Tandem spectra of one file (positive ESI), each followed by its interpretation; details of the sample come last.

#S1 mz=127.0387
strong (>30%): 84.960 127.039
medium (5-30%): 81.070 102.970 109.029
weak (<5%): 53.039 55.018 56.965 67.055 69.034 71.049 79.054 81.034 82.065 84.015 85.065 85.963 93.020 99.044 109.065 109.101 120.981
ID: Best ion formula, uncertain: C6H7O3+. Retention 135 s.

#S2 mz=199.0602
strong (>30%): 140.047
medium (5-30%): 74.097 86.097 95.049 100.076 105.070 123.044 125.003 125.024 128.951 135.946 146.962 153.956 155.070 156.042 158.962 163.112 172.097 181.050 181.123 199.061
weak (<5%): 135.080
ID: Precursor loses CO2 to 155.070. Low-mass fragments fit 155.070 C8H11O3+, 125.024 C6H5O3+, 95.049 C6H7O+. Retention 130 s.

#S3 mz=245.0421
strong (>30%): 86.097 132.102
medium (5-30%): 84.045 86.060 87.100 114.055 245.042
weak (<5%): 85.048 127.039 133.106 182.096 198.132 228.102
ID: Low-mass fragments fit 114.055 C5H8NO2+, 86.060 C4H8NO+, 84.045 C4H6NO+. Retention 133 s.

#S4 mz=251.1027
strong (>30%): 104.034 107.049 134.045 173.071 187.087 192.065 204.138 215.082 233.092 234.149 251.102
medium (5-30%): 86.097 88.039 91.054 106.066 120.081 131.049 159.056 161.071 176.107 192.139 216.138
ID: Ion C12H15N2O4+, likely [M+H]+ of C12H14N2O4; structure open. Confidence 0.76. Retention 134 s.
Ranked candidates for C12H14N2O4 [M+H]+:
OCC(O)C(O)C(O)c1cnc2ccccc2n1 (30%)
2-(furan-2-yl)-6-(2S,3S,4-trihydroxybutyl)pyrazine, OCC(O)C(O)Cc1cncc(-c2ccco2)n1 (14%)
2-(furan-2-yl)-5-(2S,3S,4-trihydroxybutyl)pyrazine, OCC(O)C(O)Cc1cnc(-c2ccco2)cn1 (13%)
other (43%)
Assigned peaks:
88.039: C3H6NO2+
91.054: C7H7+
104.034: C3H6NO3+
106.066: C7H8N+
107.049: C7H7O+
120.081: C8H10N+
131.049: C9H7O+
134.045: C4H8NO4+
159.056: C9H7N2O+ loss of C3H8O3
161.071: C9H9N2O+ loss of C3H6O3
173.071: C10H9N2O+ loss of C2H6O3
176.107: C11H14NO+ loss of CHNO3
187.087: C11H11N2O+ loss of CH2O2 + H2O
192.065: C10H10NO3+ loss of C2H5NO
215.082: C12H11N2O2+ loss of 2 H2O
233.092: C12H13N2O3+ loss of H2O
251.102: precursor

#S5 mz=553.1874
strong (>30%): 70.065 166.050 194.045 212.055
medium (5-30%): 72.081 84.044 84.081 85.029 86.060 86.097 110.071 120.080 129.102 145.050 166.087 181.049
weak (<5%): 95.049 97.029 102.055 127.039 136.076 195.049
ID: Tentative formulas, best first: C21H33N2O15+, score 0.66. Under C21H33N2O15+: fragments: 212.055 C9H10NO5+, 194.045 C9H8NO4+, 181.049 C9H9O4+, 166.087 C9H12NO2+, 166.050 C8H8NO3+, 145.050 C6H9O4+, 129.102 C6H13N2O+, 127.039 C6H7O3+, 120.080 C8H10N+, 86.097 C5H12N+, 86.060 C4H8NO+, 85.029 C4H5O2+, 84.081 C5H10N+, 84.044 C4H6NO+, 72.081 C4H10N+, 70.065 C4H8N+. Retention 130 s.

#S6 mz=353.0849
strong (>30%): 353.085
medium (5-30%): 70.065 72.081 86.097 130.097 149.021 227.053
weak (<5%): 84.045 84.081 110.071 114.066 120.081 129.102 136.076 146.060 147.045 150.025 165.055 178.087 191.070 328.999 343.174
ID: Low-mass fragments fit 130.097 C5H12N3O+, 120.081 C8H10N+, 86.097 C5H12N+, 84.081 C5H10N+, 84.045 C4H6NO+, 72.081 C4H10N+, 70.065 C4H8N+. Retention 127 s.

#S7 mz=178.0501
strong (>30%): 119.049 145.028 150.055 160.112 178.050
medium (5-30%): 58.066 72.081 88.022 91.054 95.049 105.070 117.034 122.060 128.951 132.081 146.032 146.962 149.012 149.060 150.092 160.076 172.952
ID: Best ion formula, uncertain: C9H8NO3+. Retention 128 s.

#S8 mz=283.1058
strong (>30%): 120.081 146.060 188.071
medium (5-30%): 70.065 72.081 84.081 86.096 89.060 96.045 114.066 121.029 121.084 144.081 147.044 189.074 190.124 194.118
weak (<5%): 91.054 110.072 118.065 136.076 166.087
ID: Low-mass fragments fit 144.081 C10H10N+, 120.081 C8H10N+, 96.045 C5H6NO+, 89.060 C4H9O2+, 86.096 C5H12N+, 84.081 C5H10N+, 72.081 C4H10N+, 70.065 C4H8N+. Retention 131 s.
